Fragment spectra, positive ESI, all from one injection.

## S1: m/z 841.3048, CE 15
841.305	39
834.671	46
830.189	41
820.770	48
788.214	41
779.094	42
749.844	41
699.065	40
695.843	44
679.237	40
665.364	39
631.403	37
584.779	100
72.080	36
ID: No confident formula. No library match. The spectrum may be mixed. Eluted at 9.9 min.

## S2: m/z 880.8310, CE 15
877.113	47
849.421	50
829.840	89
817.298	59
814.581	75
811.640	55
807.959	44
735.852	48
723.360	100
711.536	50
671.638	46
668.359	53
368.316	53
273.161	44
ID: Best ion formula, uncertain: C55H110NO6+. Some main peaks are unassigned, so the spectrum may be mixed. The spectrum may be mixed. Eluted at 10.0 min.

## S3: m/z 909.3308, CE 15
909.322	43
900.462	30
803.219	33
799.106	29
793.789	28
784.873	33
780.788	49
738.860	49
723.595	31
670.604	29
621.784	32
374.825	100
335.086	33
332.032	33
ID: No confident formula. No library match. The spectrum may be mixed. Eluted at 10.1 min.

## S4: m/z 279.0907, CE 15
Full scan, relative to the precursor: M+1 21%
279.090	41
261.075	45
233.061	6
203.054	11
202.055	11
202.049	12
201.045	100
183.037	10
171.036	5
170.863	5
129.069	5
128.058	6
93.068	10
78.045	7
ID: Tentatively Triphenylphosphine oxide, O=P(c1ccccc1)(c1ccccc1)c1ccccc1 (C18H15OP, [M+H]+). Class: Benzene and substituted derivatives. Eluted at 10.2 min.
Ranked candidates for C18H15OP [M+H]+: Triphenylphosphine oxide, O=P(c1ccccc1)(c1ccccc1)c1ccccc1 (62%); something else (38%)
Assigned peaks: 201.045 C12H10OP+ (C6H6 lost); 279.090 precursor

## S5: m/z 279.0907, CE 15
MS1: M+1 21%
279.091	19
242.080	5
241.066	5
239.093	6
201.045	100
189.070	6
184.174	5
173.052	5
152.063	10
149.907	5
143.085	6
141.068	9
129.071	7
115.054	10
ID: Tentatively Triphenylphosphine oxide, O=P(c1ccccc1)(c1ccccc1)c1ccccc1 (C18H15OP, [M+H]+). Eluted at 10.2 min.
Ranked candidates for C18H15OP [M+H]+: Triphenylphosphine oxide, O=P(c1ccccc1)(c1ccccc1)c1ccccc1 (62%); something else (38%)
Assigned peaks: 201.045 C12H10OP+ (C6H6 lost); 279.091 precursor

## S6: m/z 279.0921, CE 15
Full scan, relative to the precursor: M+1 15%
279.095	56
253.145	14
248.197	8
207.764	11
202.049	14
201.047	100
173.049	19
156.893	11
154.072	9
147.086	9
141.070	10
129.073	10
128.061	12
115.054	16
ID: Tentatively Triphenylphosphine oxide, O=P(c1ccccc1)(c1ccccc1)c1ccccc1 (C18H15OP, [M+H]+). Class: Benzene and substituted derivatives. Eluted at 10.4 min.
Ranked candidates for C18H15OP [M+H]+: Triphenylphosphine oxide, O=P(c1ccccc1)(c1ccccc1)c1ccccc1 (62%); something else (38%)
Assigned peaks: 201.047 C12H10OP+ (C6H6 lost); 279.095 precursor

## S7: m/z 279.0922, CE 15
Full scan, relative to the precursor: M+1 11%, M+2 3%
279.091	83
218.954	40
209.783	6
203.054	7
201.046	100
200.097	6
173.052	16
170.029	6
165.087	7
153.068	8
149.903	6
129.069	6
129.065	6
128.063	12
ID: Tentatively Triphenylphosphine oxide, O=P(c1ccccc1)(c1ccccc1)c1ccccc1 (C18H15OP, [M+H]+). Class: Benzene and substituted derivatives. Eluted at 10.5 min.
Ranked candidates for C18H15OP [M+H]+: Triphenylphosphine oxide, O=P(c1ccccc1)(c1ccccc1)c1ccccc1 (62%); something else (38%)
Assigned peaks: 201.046 C12H10OP+ (C6H6 lost); 279.091 precursor

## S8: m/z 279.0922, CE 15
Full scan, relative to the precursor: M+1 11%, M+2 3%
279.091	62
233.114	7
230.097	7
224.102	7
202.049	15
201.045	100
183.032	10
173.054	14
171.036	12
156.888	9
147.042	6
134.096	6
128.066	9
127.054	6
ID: Tentatively Triphenylphosphine oxide, O=P(c1ccccc1)(c1ccccc1)c1ccccc1 (C18H15OP, [M+H]+). This scan alone may not settle the call. Eluted at 10.5 min.
Ranked candidates for C18H15OP [M+H]+: Triphenylphosphine oxide, O=P(c1ccccc1)(c1ccccc1)c1ccccc1 (58%); something else (42%)
Assigned peaks: 201.045 C12H10OP+ (C6H6 lost); 279.091 precursor

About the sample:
Acquired on: Waters SYNAPT G2-S
